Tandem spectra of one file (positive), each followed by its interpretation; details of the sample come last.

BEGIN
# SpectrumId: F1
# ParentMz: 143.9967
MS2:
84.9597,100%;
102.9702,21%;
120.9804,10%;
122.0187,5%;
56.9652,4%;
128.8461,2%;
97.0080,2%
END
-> Likely inorganic or metal-containing ion. Eluted at 0.1 min.

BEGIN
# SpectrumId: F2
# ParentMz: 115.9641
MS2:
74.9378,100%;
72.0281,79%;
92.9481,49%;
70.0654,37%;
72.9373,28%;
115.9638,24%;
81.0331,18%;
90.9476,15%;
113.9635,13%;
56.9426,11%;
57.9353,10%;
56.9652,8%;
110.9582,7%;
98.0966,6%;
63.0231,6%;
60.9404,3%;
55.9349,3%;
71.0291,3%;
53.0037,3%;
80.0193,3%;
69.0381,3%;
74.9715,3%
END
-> Reads as nickel adduct ion (NiC2H4NO+). Eluted at 0.2 min.

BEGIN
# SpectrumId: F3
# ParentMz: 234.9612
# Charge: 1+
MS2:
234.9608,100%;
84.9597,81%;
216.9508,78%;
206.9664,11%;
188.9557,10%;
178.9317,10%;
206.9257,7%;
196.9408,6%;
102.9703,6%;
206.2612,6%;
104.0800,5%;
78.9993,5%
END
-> Likely inorganic or metal-containing ion. Eluted at 0.2 min.

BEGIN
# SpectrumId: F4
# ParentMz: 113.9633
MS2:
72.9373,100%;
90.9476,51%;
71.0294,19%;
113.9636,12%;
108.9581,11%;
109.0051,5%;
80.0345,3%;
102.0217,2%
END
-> Reads as iron adduct ion (FeC2H4NO+). Eluted at 0.2 min.

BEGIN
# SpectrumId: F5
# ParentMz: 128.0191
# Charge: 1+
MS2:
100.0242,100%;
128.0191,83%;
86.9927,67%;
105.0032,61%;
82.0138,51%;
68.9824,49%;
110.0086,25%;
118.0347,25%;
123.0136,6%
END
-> Reads as magnesium adduct ion (MgC3H6NO3+). Eluted at 0.2 min.

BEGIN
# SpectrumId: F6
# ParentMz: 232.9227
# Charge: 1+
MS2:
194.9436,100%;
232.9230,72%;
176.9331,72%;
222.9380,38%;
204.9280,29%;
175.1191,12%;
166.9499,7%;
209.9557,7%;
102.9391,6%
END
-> Likely inorganic or metal-containing ion. Eluted at 0.2 min.

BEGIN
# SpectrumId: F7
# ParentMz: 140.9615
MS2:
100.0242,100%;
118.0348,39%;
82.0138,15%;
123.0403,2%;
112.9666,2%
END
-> Likely inorganic or metal-containing ion. This scan alone may not settle the call. Eluted at 0.2 min.

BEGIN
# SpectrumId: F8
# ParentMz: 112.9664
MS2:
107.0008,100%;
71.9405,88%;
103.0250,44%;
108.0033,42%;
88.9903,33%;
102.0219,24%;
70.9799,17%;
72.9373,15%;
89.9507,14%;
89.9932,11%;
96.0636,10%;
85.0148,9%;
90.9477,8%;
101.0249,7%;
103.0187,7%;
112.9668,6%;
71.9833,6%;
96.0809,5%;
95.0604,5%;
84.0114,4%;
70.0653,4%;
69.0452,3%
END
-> Likely inorganic or metal-containing ion. This scan alone may not settle the call. Eluted at 0.2 min.

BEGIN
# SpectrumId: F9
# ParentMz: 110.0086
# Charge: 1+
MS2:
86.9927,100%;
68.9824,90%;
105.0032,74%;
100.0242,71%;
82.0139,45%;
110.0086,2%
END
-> Reads as magnesium adduct ion (MgC3H4NO2+). Eluted at 0.2 min.

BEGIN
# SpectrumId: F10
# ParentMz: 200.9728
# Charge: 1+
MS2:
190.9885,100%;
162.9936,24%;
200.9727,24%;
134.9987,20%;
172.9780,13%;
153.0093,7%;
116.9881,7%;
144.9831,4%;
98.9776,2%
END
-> Reads as calcium adduct ion (CaC8H3NO3+). Eluted at 0.2 min.

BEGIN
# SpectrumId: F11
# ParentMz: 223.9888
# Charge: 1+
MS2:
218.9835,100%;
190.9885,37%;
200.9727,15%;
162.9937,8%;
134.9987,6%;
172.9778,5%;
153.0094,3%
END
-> Likely metal adduct ion. Eluted at 0.3 min.

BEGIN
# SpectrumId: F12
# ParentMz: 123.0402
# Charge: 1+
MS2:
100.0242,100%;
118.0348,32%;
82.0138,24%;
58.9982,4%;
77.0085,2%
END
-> Reads as magnesium adduct ion (MgC4H7N2O+). Eluted at 0.3 min.

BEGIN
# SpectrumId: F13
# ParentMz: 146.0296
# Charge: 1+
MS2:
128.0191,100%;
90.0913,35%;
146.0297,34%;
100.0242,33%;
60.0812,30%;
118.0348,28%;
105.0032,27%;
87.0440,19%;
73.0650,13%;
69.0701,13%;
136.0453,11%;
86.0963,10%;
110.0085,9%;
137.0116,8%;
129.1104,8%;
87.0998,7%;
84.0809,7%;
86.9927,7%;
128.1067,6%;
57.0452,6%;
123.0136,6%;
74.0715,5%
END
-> Reads as magnesium adduct ion (MgC3H8NO4+). Eluted at 0.3 min.

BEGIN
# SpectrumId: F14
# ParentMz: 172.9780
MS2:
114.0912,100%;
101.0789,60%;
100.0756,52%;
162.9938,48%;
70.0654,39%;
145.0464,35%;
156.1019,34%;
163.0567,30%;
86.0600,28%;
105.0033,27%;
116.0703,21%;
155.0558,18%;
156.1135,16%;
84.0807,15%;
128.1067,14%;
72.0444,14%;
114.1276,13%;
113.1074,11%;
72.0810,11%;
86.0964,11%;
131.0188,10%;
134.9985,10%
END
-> No formula scored well. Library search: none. Eluted at 0.3 min.

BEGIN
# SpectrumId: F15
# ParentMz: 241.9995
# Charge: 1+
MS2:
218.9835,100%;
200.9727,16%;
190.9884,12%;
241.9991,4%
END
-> Likely inorganic or metal-containing ion. Eluted at 0.3 min.

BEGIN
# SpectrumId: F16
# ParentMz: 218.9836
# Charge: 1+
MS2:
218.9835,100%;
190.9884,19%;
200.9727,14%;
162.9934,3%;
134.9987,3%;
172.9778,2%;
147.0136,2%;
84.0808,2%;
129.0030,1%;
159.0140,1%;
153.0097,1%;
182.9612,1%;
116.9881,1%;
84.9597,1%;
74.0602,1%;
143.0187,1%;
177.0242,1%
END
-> Likely inorganic or metal-containing ion. This scan alone may not settle the call. Eluted at 0.3 min.

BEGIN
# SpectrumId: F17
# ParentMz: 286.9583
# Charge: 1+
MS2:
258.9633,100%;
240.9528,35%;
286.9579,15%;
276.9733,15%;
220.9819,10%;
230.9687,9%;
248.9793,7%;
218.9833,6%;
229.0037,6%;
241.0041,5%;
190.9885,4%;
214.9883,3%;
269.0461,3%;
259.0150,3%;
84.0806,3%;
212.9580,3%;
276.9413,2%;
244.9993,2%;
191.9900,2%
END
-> Likely inorganic or metal-containing ion. Eluted at 0.3 min.

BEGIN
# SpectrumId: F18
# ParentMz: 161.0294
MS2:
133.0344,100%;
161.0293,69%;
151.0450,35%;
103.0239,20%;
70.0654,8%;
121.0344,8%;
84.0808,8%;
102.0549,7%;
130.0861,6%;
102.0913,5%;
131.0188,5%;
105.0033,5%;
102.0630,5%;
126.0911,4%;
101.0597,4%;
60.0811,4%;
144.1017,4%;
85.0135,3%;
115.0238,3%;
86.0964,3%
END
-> Reads as magnesium adduct ion (MgC4H9O5+). Eluted at 0.3 min.

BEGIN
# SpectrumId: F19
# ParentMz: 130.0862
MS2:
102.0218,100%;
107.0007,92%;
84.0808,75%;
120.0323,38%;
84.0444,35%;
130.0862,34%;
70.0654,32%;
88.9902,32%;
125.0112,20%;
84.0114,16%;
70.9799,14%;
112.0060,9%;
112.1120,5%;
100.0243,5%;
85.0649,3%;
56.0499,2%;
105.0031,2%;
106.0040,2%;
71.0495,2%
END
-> C6H12NO2+; most likely C6H11NO2 as [M+H]+. No structure assigned. Eluted at 0.3 min.

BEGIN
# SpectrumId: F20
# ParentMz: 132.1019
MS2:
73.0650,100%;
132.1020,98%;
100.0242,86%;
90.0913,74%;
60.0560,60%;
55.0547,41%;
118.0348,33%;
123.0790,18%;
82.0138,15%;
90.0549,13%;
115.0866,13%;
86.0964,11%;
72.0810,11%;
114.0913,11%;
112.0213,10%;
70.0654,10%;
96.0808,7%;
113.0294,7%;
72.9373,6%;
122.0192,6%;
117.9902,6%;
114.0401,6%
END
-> C6H14NO2+; most likely C6H13NO2 as [M+H]+. No structure assigned. Eluted at 0.3 min.
Assigned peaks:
- 55.0547 C4H7+ (C2H7NO2 lost)
- 70.0654 C4H8N+ (C2H6O2 lost)
- 72.0810 C4H10N+ (C2H4O2 lost)
- 73.0650 C4H9O+ (C2H5NO lost)
- 86.0964 C5H12N+ (CH2O2 lost)
- 90.0549 C3H8NO2+ (C3H6 lost)
- 90.0913 C4H12NO+ (C2H2O lost)
- 96.0808 C6H10N+ (2 H2O lost)
- 114.0913 C6H12NO+ (H2O lost)
- 132.1020 precursor
Possible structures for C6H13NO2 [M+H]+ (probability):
- Leucine, CC(C)CC(N)C(=O)O: 0.09
- (2-amino-2-methylpropyl) acetate, CC(=O)OCC(C)(C)N: 0.03
- other: 0.88

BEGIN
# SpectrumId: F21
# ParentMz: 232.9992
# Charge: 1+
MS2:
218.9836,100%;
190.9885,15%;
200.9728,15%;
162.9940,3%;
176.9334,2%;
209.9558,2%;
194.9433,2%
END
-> Likely inorganic or metal-containing ion. Eluted at 0.3 min.

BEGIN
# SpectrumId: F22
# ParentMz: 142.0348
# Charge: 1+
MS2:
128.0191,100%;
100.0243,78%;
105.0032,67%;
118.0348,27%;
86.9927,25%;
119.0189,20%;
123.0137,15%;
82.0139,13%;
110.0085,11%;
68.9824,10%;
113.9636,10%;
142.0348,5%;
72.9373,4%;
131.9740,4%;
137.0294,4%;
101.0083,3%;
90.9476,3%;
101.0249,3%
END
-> Mass differences fit CH4O to 110.0085, C2H2O to 100.0243, C2H4O2 to 82.0139. No formula scored well. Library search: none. Eluted at 0.3 min.

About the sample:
Source given for the study: environmental samples
Instrument: Q Exactive
Method: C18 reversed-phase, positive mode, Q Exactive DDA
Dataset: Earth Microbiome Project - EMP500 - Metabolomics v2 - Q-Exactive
